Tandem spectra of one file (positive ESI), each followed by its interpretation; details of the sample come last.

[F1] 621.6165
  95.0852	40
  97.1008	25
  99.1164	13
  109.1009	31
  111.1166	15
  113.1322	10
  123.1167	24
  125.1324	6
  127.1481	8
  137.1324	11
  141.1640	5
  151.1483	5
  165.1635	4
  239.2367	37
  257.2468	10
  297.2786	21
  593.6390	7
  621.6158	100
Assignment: Tentative formulas, best first: C41H81O3+ (96% of fragment height). If right, neutral C41H80O3, [M+H]+. Under C41H81O3+: peaks explained: 297.2786 C19H37O2+, 257.2468 C16H33O2+, 239.2367 C16H31O+, 165.1635 C12H21+, 151.1483 C11H19+, 141.1640 C10H21+, 137.1324 C10H17+, 127.1481 C9H19+, 125.1324 C9H17+, 123.1167 C9H15+, 113.1322 C8H17+, 111.1166 C8H15+, 109.1009 C8H13+, 99.1164 C7H15+, 97.1008 C7H13+, 95.0852 C7H11+. Retention time: 68.3 min.

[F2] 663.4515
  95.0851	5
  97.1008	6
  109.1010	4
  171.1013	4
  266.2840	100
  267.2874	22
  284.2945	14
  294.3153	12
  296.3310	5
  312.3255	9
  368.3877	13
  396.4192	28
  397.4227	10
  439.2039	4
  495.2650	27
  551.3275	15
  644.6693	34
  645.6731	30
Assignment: Composition C42H64O4P+; not identified further. A better scan would help confirm this. Retention time: 67.4 min.

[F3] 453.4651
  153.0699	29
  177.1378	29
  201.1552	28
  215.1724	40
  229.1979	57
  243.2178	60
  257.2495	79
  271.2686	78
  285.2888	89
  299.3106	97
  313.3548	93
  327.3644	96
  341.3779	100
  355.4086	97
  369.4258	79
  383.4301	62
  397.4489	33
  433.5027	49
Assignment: Best ion formula, uncertain: C30H61O2+. Much of the strong signal is not assigned to this ion. Retention time: 66.0 min.

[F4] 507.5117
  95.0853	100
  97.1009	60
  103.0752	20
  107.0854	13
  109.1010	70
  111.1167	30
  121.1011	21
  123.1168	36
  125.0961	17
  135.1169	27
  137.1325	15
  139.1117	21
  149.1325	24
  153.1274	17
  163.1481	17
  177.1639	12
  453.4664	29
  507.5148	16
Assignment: Best ion formula, uncertain: C34H67O2+. Retention time: 65.9 min.
Peak formulas, by exact mass: m/z 95.0853 C7H11+; m/z 97.1009 C7H13+; m/z 103.0752 C5H11O2+; m/z 107.0854 C8H11+; m/z 109.1010 C8H13+; m/z 111.1167 C8H15+; m/z 121.1011 C9H13+; m/z 123.1168 C9H15+; m/z 125.0961 C8H13O+; m/z 135.1169 C10H15+; m/z 137.1325 C10H17+; m/z 139.1117 C9H15O+; m/z 149.1325 C11H17+; m/z 153.1274 C10H17O+; m/z 163.1481 C12H19+; m/z 177.1639 C13H21+; m/z 453.4664 C30H61O2+; m/z 507.5148 C34H67O2+ precursor

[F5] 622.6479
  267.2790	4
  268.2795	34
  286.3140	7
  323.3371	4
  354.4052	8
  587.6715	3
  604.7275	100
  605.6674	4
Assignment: Composition C41H84NO2+; not identified further. A better scan would help confirm this. Much of the strong signal is not assigned to this ion. Retention time: 66.5 min.

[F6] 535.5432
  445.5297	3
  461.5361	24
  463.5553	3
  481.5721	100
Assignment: Reads as inorganic or metal-containing ion. A better scan would help confirm this. Retention time: 67.5 min.

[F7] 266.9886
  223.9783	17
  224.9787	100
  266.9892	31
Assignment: Reads as inorganic or metal-containing ion. Retention time: 67.5 min.

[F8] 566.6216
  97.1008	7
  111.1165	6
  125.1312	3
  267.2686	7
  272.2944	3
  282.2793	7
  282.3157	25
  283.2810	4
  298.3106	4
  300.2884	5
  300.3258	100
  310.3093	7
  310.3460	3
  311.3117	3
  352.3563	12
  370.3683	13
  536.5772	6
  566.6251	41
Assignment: Best ion formula, uncertain: C38H80NO+. A better scan would help confirm this. Retention time: 67.8 min.
Peak formulas, by exact mass: m/z 97.1008 C7H13+; m/z 111.1165 C8H15+; m/z 267.2686 C18H35O+; m/z 282.3157 C19H40N+; m/z 298.3106 C19H40NO+; m/z 300.3258 C19H42NO+; m/z 536.5772 C36H74NO+; m/z 566.6251 C38H80NO+ precursor

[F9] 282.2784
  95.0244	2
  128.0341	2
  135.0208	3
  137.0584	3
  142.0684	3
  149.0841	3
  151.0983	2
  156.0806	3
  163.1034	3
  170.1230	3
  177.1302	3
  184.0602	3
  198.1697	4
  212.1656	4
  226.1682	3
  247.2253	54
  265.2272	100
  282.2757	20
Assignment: Composition C18H36NO+; not identified further. A better scan would help confirm this. Much of the strong signal is not assigned to this ion. Retention time: 68.2 min.

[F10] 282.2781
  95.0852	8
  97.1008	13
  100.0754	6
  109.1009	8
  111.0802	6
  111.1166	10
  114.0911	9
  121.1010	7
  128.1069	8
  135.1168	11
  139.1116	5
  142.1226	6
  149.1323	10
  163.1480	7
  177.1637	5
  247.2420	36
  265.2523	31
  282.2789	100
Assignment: Tentatively the lipid FA 18:1 amide (C18H35NO, [M+H]+). Retention time: 66.1 min.
Peak formulas, by exact mass: m/z 95.0852 C7H11+; m/z 97.1008 C7H13+; m/z 100.0754 C5H10NO+; m/z 109.1009 C8H13+; m/z 111.0802 C7H11O+; m/z 111.1166 C8H15+; m/z 114.0911 C6H12NO+; m/z 121.1010 C9H13+; m/z 128.1069 C7H14NO+; m/z 135.1168 C10H15+; m/z 139.1116 C9H15O+; m/z 142.1226 C8H16NO+; m/z 149.1323 C11H17+; m/z 247.2420 C18H31+; m/z 265.2523 C18H33O+; m/z 282.2789 C18H36NO+ precursor

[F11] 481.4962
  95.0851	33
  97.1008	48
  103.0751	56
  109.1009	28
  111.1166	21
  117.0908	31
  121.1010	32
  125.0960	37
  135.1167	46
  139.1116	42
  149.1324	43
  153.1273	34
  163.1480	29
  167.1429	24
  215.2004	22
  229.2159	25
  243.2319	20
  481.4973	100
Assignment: [M+H]+ of C32H64O2; a weak lead is Methyl hentriacontanoate, CCCCCCCCCCCCCCCCCCCCCCCCCCCCCCC(=O)OC or something close to it. Likely class: Fatty Acyls. Retention time: 67.5 min.
Peak formulas, by exact mass: m/z 95.0851 C7H11+; m/z 97.1008 C7H13+; m/z 103.0751 C5H11O2+; m/z 109.1009 C8H13+; m/z 111.1166 C8H15+; m/z 117.0908 C6H13O2+; m/z 121.1010 C9H13+; m/z 125.0960 C8H13O+; m/z 135.1167 C10H15+; m/z 139.1116 C9H15O+; m/z 149.1324 C11H17+; m/z 153.1273 C10H17O+; m/z 163.1480 C12H19+; m/z 167.1429 C11H19O+; m/z 215.2004 C13H27O2+; m/z 229.2159 C14H29O2+; m/z 243.2319 C15H31O2+; m/z 481.4973 C32H65O2+ precursor
Chance of each structure for C32H64O2 [M+H]+: Methyl hentriacontanoate, CCCCCCCCCCCCCCCCCCCCCCCCCCCCCCC(=O)OC (0.21); ethyl triacontanoate, CCCCCCCCCCCCCCCCCCCCCCCCCCCCCC(=O)OCC (0.05); hexyl hexacosanoate, CCCCCCCCCCCCCCCCCCCCCCCCCC(=O)OCCCCCC (0.04); none of these (0.70)

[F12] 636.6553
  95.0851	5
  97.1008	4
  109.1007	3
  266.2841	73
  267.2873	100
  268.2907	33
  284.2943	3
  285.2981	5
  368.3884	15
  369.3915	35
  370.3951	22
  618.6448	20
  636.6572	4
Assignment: Reads as inorganic or metal-containing ion. A better scan would help confirm this. Retention time: 66.1 min.

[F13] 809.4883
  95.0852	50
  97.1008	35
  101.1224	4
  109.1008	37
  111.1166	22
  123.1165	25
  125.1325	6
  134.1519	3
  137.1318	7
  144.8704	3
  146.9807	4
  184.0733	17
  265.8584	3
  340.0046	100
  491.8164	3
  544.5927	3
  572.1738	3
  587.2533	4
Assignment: Fragments with one fitting formula: 137.1318 C10H17+, 125.1325 C9H17+, 123.1165 C9H15+, 111.1166 C8H15+, 109.1008 C8H13+, 97.1008 C7H13+, 95.0852 C7H11+. Retention time: 67.4 min.

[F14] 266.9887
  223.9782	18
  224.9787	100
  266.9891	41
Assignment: Reads as inorganic or metal-containing ion. Retention time: 66.4 min.

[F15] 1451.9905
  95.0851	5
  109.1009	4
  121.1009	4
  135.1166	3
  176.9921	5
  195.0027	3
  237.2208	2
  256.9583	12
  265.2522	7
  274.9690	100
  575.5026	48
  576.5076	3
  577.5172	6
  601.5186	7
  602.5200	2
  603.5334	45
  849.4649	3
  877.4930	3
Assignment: Ion C79H146NaO17P2+, likely [M+Na]+ of C79H146O17P2; structure open. Likely class: Glycerophospholipids. Retention time: 66.6 min.
Peak formulas, by exact mass: m/z 95.0851 C7H11+; m/z 176.9921 C3H7NaO5P+; m/z 256.9583 C3H8NaO8P2+; m/z 265.2522 C18H33O+; m/z 274.9690 C3H10NaO9P2+

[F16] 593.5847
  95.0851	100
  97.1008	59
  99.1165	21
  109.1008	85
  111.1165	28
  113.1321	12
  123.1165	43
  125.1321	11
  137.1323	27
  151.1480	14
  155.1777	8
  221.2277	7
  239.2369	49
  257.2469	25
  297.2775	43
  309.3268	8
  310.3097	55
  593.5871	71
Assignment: Best ion formula, uncertain: C39H77O3+. A better scan would help confirm this. Retention time: 66.9 min.
Peak formulas, by exact mass: m/z 95.0851 C7H11+; m/z 97.1008 C7H13+; m/z 99.1165 C7H15+; m/z 109.1008 C8H13+; m/z 111.1165 C8H15+; m/z 113.1321 C8H17+; m/z 123.1165 C9H15+; m/z 125.1321 C9H17+; m/z 137.1323 C10H17+; m/z 151.1480 C11H19+; m/z 239.2369 C16H31O+; m/z 257.2469 C16H33O2+; m/z 297.2775 C19H37O2+; m/z 593.5871 C39H77O3+ precursor

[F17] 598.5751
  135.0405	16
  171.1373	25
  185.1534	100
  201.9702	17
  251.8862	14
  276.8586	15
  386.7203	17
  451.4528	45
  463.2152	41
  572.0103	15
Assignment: Best ion formula, uncertain: C37H76NO4+. A better scan would help confirm this. Retention time: 67.7 min.

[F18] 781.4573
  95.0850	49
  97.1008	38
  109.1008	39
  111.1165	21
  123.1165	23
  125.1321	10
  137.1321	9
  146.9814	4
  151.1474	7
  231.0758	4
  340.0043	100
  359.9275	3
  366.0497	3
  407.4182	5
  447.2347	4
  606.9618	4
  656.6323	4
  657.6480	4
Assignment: Fragments with one fitting formula: 151.1474 C11H19+, 137.1321 C10H17+, 125.1321 C9H17+, 123.1165 C9H15+, 111.1165 C8H15+, 109.1008 C8H13+, 97.1008 C7H13+, 95.0850 C7H11+. Retention time: 66.0 min.

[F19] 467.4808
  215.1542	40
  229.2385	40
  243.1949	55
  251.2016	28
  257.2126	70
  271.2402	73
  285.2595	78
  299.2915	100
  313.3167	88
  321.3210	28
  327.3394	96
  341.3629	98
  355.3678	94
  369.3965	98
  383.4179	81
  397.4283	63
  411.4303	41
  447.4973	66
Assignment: Best ion formula, uncertain: C31H63O2+. A better scan would help confirm this. Much of the strong signal is not assigned to this ion. Retention time: 66.9 min.

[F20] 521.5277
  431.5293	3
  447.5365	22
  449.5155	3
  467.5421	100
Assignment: Reads as inorganic or metal-containing ion. A better scan would help confirm this. Retention time: 66.8 min.

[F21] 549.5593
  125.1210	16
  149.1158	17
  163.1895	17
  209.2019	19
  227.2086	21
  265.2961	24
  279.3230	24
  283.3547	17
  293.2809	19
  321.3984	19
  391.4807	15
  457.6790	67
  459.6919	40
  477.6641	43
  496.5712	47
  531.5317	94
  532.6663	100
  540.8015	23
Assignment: Best ion formula, uncertain: C37H73O2+. A better scan would help confirm this. Retention time: 68.4 min.

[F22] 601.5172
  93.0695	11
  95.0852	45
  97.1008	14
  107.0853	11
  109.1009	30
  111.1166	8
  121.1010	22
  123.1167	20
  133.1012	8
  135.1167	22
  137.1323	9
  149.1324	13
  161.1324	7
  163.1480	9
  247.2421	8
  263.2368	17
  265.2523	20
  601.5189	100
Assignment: Ion C39H69O4+, likely [M+H-H2O]+ of C39H70O5; structure open. Retention time: 66.2 min.
Peak formulas, by exact mass: m/z 93.0695 C7H9+; m/z 95.0852 C7H11+; m/z 97.1008 C7H13+; m/z 107.0853 C8H11+; m/z 109.1009 C8H13+; m/z 111.1166 C8H15+; m/z 121.1010 C9H13+; m/z 123.1167 C9H15+; m/z 133.1012 C10H13+; m/z 135.1167 C10H15+; m/z 137.1323 C10H17+; m/z 149.1324 C11H17+; m/z 161.1324 C12H17+; m/z 163.1480 C12H19+; m/z 247.2421 C18H31+; m/z 263.2368 C18H31O+; m/z 265.2523 C18H33O+; m/z 601.5189 C39H69O4+ precursor

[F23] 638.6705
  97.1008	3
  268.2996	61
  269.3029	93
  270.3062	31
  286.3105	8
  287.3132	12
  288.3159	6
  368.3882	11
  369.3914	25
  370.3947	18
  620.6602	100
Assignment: Best ion formula, uncertain: C42H86NO2+. The selected precursor is its M+2 isotope peak. Retention time: 67.2 min.

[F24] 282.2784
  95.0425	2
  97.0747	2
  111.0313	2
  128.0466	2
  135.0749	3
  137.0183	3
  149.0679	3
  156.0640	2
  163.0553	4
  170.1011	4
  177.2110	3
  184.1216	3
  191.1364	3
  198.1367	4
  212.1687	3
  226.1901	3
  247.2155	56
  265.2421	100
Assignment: Best ion formula, uncertain: C18H36NO+. Retention time: 67.2 min.

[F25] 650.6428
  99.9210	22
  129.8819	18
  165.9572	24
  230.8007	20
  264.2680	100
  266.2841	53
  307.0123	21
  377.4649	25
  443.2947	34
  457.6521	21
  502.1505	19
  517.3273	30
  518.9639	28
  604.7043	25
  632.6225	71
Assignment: Ion C42H84NO3+, likely [M+H]+ of C42H83NO3; structure open. Retention time: 65.8 min.

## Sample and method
Organism or sample type: Homo sapiens
Instrument: LTQ Orbitrap Velos
Time: 7 hours
Material: Calu-3 2B4 cells
Method: lipidomics, positive mode
Treatment: MERS-CoV expressing RFP infection
Project: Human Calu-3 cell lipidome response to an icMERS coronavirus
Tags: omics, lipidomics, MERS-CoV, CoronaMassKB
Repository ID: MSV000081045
